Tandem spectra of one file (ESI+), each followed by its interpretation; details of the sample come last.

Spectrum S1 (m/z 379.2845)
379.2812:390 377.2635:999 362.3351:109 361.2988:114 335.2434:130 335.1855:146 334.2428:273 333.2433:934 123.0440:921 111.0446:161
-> Ion formula probably C23H39O4+. Retention time: 9.2 min.

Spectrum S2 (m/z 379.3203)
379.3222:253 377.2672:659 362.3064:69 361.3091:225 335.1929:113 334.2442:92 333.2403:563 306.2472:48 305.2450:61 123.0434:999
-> Mass differences fit H2O to 361.3091. Fragments with one fitting formula: 123.0434 C7H7O2+. Retention time: 9.2 min.

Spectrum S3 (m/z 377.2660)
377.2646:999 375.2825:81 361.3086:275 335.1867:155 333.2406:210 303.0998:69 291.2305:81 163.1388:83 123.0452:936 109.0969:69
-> Ion formula probably C21H38NaO4+. Retention time: 9.2 min.

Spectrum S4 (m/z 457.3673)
440.3578:237 439.3571:999[C30H47O2+ loss of H2O] 249.1846:447[C16H25O2+] 231.2101:127[C17H27+] 217.1923:122 203.1787:828[C15H23+] 191.1785:988[C14H23+] 189.1606:201 163.1500:196 121.1007:167[C9H13+]
-> Ion formula probably C30H49O3+. This ion alone may not settle the call. Retention time: 9.2 min.

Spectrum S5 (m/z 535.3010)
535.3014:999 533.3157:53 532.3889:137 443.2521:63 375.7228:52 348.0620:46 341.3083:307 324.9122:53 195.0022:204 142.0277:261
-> The ion is C24H49NaO9P+. This ion alone may not settle the call. Retention time: 9.1 min.

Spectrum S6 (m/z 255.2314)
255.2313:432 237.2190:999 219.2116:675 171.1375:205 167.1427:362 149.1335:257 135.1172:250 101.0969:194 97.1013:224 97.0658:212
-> The ion is C16H31O2+. Retention time: 9.5 min.

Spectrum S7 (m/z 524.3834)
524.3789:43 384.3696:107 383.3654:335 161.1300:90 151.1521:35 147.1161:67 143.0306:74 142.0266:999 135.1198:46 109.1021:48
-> Mass differences fit C2H8NO4P to 383.3654. Fragments with one fitting formula: 147.1161 C11H15+. Retention time: 9.5 min.

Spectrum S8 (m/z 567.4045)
567.4070:40[precursor] 425.3670:39 424.3658:290 423.3620:999[C30H47O+] 203.1783:73[C15H23+] 201.1643:78[C15H21+] 189.1634:58[C14H21+] 177.1637:37 159.1172:33 145.0479:164
-> Ion formula probably C36H55O5+. Class: Prenol lipids. Retention time: 9.3 min.
Ranked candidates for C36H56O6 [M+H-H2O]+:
- CC1=C(O)C(=O)CC(OC2CC(C)(C)CC3C4=CCC5C6(C)CCC(O)C(C)(CO)C6CCC5(C)C4(C)CCC23C)O1, p=14%
- not listed, p=86%

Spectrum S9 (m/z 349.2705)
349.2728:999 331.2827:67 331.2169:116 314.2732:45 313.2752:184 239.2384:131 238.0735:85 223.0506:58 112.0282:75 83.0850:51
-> The ion is C20H38NaO3+. This ion alone may not settle the call. Retention time: 9.6 min.

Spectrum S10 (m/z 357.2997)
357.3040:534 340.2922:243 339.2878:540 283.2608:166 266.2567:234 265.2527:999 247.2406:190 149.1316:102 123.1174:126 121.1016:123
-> Tentative formulas, best first: C21H41O4+ (41% of fragment height). Top candidate: [M+H]+ of C21H40O4. If C21H41O4+: peaks explained: 339.2878 C21H39O3+, 265.2527 C18H33O+, 247.2406 C18H31+, 149.1316 C11H17+, 123.1174 C9H15+, 121.1016 C9H13+. Mass differences fit H2O to 339.2878. Retention time: 9.7 min.

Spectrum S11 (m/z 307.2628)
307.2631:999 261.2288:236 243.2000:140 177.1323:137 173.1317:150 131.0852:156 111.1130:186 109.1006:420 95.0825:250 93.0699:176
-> The ion is C20H35O2+. Retention time: 9.4 min.

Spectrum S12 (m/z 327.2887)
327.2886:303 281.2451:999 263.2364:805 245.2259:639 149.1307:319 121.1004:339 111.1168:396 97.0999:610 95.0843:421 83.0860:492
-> The ion is C20H39O3+. Retention time: 9.6 min.

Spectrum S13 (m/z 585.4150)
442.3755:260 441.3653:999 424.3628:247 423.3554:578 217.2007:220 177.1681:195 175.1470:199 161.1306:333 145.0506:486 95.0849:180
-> Ion formula probably C36H57O6+. This scan alone may not settle the call. Some main peaks are unassigned, so the spectrum may be mixed. Retention time: 9.3 min.

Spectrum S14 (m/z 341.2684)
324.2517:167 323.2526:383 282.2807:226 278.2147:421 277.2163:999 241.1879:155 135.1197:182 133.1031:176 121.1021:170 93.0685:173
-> The ion is C20H37O4+. Some main peaks are unassigned, so the spectrum may be mixed. Retention time: 9.2 min.

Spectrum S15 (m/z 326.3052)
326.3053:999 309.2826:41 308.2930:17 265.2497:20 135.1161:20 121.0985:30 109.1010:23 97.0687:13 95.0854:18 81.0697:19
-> The ion is C20H40NO2+. Retention time: 9.2 min.

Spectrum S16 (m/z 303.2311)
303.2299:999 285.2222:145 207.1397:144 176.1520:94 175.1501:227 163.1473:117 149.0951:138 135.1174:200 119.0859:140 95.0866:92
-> The ion is C20H31O2+. Retention time: 9.2 min.

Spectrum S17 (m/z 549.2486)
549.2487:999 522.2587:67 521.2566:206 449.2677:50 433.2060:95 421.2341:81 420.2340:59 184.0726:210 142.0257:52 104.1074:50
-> Fragments with one fitting formula: 104.1074 C5H14NO+. Retention time: 9.4 min.

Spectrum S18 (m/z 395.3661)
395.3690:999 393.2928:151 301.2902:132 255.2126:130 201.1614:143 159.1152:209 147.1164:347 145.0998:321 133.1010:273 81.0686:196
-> Fragments with one fitting formula: 147.1164 C11H15+, 133.1010 C10H13+. Retention time: 9.5 min.

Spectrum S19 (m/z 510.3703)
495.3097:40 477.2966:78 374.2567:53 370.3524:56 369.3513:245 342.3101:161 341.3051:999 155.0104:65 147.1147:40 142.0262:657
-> The ion is C29H53NO4P+. Retention time: 9.1 min.

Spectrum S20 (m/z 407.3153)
407.3159:545[precursor] 405.2590:88 391.3262:60 390.3105:256 389.3033:999[C25H41O3+ loss of H2O] 361.3069:120 149.0578:69 124.0507:48 123.0433:960[C7H7O2+] 116.0704:41
-> C25H43O4+; most likely C25H42O4 as [M+H]+. No structure assigned. This scan alone may not settle the call. Retention time: 9.3 min.

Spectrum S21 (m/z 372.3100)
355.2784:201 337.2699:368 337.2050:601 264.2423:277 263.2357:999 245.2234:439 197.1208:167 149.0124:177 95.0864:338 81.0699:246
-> Ion formula probably C21H42NO4+. This scan alone may not settle the call. Retention time: 9.2 min.

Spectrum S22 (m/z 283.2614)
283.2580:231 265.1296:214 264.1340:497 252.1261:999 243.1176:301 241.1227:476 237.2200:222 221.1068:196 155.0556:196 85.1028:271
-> Mass differences fit C2H6O to 237.2200. Retention time: 9.5 min.

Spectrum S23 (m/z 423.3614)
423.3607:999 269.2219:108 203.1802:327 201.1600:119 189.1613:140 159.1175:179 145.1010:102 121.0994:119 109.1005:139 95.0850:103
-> The ion is C30H47O+. Retention time: 9.3 min.

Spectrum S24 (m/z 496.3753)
496.3748:999[precursor] 494.3587:555 478.3677:78 453.3339:162[C23H50O6P+ loss of C2H5N] 323.3490:72 322.3463:231[C22H44N+] 229.0468:247 173.0210:161[C3H10O6P+] 155.0103:593[C3H8O5P+] 98.9837:114[H4O4P+]
-> Likely the lipid LPE O-20:0 (C25H54NO6P, [M+H]+). Retention time: 9.5 min.

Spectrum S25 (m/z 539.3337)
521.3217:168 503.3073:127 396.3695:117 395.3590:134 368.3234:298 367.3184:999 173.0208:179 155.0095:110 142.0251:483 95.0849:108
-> Ion formula probably C26H52O9P+. Retention time: 9.4 min.

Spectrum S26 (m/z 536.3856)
536.3779:99 396.3646:79 395.3685:229 367.3294:98 297.2588:81 189.1632:70[C14H21+] 161.1331:116[C12H17+] 159.1166:73[C12H15+] 142.0261:999[C2H9NO4P+] 135.1154:70
-> Ion formula probably C31H55NO4P+. Retention time: 9.3 min.

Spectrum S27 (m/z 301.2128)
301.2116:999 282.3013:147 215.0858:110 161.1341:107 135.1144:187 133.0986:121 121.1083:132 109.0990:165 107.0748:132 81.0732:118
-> The ion is C18H30NaO2+. This ion alone may not settle the call. Retention time: 9.2 min.

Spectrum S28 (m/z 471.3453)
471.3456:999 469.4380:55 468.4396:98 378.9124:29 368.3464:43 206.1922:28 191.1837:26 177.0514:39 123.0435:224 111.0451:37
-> The ion is C30H47O4+. This scan alone may not settle the call. Retention time: 9.6 min.

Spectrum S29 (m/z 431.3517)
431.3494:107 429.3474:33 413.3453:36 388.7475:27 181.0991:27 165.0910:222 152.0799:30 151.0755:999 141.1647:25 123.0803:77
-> Tentative formulas, best first: C28H47O3+ (43% of fragment height). Top candidate: [M+H]+ of C28H46O3. If C28H47O3+: assigned ions: 165.0910 C10H13O2+, 151.0755 C9H11O2+, 123.0803 C8H11O+. Retention time: 9.3 min.

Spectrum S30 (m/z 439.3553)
439.3571:764[precursor] 249.1803:127 205.1958:177 203.1793:999[C15H23+] 191.1795:522[C14H23+] 189.1620:205 163.1486:113[C12H19+] 149.1354:149 147.1148:144 119.0840:173
-> The ion is C30H47O2+. This scan alone may not settle the call. Retention time: 9.4 min.
Ranked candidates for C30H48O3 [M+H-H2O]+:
- Ursolic acid (Malol), CC1CC(C(=O)O)C2CCC3(C)C(=CCC4C5(C)CCC(O)C(C)(C)C5CCC43C)C2C1C, p=8%
- Maprounic acid b805169k075, CC1CCC2(C)CCC3(C)C(=CCC4C5(C)CCC(O)C(C)(C)C5CCC43C)C2C1C(=O)O, p=8%
- Dulcioic acid, CC1C(C(=O)O)CCC2(C)CCC3(C)C(=CCC4C5(C)CCC(O)C(C)(C)C5CCC43C)C12, p=5%
- Oleanolic Acid (Caryophyllin), CC1(C)CC(C(=O)O)C2CCC3(C)C(=CCC4C5(C)CCC(O)C(C)(C)C5CCC43C)C2C1, p=3%
- not listed, p=76%

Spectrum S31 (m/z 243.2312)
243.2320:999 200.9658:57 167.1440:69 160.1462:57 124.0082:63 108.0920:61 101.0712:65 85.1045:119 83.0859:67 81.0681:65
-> Ion formula probably C15H31O2+. This scan alone may not settle the call. Retention time: 9.6 min.

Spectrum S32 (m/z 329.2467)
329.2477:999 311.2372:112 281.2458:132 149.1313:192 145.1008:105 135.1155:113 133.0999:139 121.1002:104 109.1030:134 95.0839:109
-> Ion formula probably C22H33O2+. Retention time: 9.7 min.

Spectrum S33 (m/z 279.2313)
279.2310:999[precursor] 261.2262:68 209.1536:64[C13H21O2+ loss of C5H10] 137.1326:156[C10H17+] 135.1192:40 123.1159:150[C9H15+] 109.1009:166[C8H13+] 95.0847:162[C7H11+] 81.0696:163[C6H9+] 79.0535:52[C6H7+]
-> Likely the lipid FA 18:3 (C18H30O2, [M+H]+). Retention time: 9.2 min.

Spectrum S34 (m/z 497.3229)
497.3232:602[precursor] 495.3516:70 494.3599:108 453.3365:187 423.2813:127 322.3452:79 229.0463:492[C6H14O7P+] 173.0205:168[C3H10O6P+] 155.0094:999[C3H8O5P+] 98.9838:197[H4O4P+]
-> Likely the lipid LPG O-18:1 (C24H49O8P, [M+H]+). Retention time: 9.5 min.

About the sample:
Organism or sample type: Mus musculus
Acquired on: Bruker impact HD (Q-TOF)
Sample: time: embryonic day 15.5
Project: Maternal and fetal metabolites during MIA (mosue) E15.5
Keywords: pregnancy, microbiome, fetomaternal, E15.5
